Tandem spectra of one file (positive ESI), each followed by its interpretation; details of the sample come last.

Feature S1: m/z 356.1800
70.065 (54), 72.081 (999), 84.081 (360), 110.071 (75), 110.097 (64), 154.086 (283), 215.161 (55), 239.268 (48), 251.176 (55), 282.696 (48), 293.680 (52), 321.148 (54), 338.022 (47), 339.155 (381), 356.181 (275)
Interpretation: Formula candidates: C16H26N3O6+ 0.71. If C16H26N3O6+: fragments: 339.155 C16H23N2O6+, 251.176 C14H23N2O2+, 154.086 C8H12NO2+, 110.097 C7H12N+, 110.071 C5H8N3+, 84.081 C5H10N+, 72.081 C4H10N+, 70.065 C4H8N+. RT 0.6 min.

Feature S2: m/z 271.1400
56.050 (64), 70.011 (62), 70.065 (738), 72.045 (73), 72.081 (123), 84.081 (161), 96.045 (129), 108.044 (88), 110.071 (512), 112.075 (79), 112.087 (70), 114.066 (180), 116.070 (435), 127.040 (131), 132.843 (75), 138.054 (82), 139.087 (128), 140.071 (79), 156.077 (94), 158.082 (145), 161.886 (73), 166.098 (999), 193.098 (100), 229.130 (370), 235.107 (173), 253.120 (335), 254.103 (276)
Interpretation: Neutral losses: C2H2O to 229.130. By mass alone: 158.082 C7H12NO3+, 140.071 C7H10NO2+, 139.087 C7H11N2O+, 116.070 C5H10NO2+, 114.066 C4H8N3O+, 112.087 C5H10N3+, 110.071 C5H8N3+, 108.044 C6H6NO+, 96.045 C5H6NO+, 84.081 C5H10N+, 72.081 C4H10N+, 72.045 C3H6NO+, 70.065 C4H8N+, 56.050 C3H6N+. Formula candidates: C11H19N4O4+ 0.26. RT 0.4 min.

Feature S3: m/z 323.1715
62.065 (48), 84.080 (87, C5H10N+), 111.086 (56), 129.113 (98, C5H13N4+), 145.028 (132, C9H5O2+), 146.060 (999, C9H8NO+), 177.055 (917, C10H9O3+), 253.983 (63), 289.117 (72), 305.161 (107, C15H21N4O3+ loss of H2O), 323.171 (399, precursor)
Interpretation: C15H23N4O4+; most likely C15H22N4O4 as [M+H]+. No structure assigned. Class: Cinnamic acids and derivatives. A better scan would help confirm this. Estimated probability 0.90. RT 2.1 min.

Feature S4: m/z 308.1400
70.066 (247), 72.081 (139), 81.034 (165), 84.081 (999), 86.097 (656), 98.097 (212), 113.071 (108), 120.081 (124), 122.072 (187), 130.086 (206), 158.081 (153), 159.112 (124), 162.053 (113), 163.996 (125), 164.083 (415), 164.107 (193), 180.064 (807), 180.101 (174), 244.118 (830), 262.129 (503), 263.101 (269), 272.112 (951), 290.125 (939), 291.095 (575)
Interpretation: By mass alone: 164.107 C10H14NO+, 120.081 C8H10N+, 113.071 C5H9N2O+, 98.097 C6H12N+, 86.097 C5H12N+, 84.081 C5H10N+, 81.034 C5H5O+, 72.081 C4H10N+, 70.066 C4H8N+. RT 0.4 min.

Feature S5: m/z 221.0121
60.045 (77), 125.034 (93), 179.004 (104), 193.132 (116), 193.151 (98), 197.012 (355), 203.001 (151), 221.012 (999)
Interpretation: Neutral losses: H2O to 203.001. RT 1.6 min.

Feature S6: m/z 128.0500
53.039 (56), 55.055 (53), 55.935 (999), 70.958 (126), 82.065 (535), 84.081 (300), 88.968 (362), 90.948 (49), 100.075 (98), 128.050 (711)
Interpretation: Best ion formula, uncertain: C9H6N+. This ion alone may not settle the call. Much of the strong signal is not assigned to this ion. RT 0.7 min.

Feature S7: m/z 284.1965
110.071 (651, C5H8N3+), 154.966 (76), 156.077 (128, C6H10N3O2+), 238.191 (152, C13H24N3O+ loss of CH2O2), 284.196 (999, precursor)
Interpretation: C14H26N3O3+; most likely C14H25N3O3 as [M+H]+. No structure assigned. Class: Carboxylic acids and derivatives. Estimated probability 0.82. RT 1.2 min.

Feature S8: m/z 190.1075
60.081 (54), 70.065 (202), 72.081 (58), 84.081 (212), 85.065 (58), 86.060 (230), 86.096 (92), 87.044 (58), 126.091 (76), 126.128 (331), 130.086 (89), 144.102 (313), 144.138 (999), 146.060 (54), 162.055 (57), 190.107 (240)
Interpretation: The ion is C8H16NO4+. RT 0.5 min.

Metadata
Organism: Mus musculus
Mass spectrometer: Q Exactive
Run details: strain: C57BL/6N; setting: normal light:dark cycle; social defeat: SD; latitude and longitude as deposited: 40.10 N, 107.25 W; treatment: vehicle (borate-buffered saline); material: feces; method: C18 reverse phase, positive mode, Q Exactive; time: day 48
Study: ONR Primary - Stool
Keywords: GNPS, stool, sleep, metabolomics
Repository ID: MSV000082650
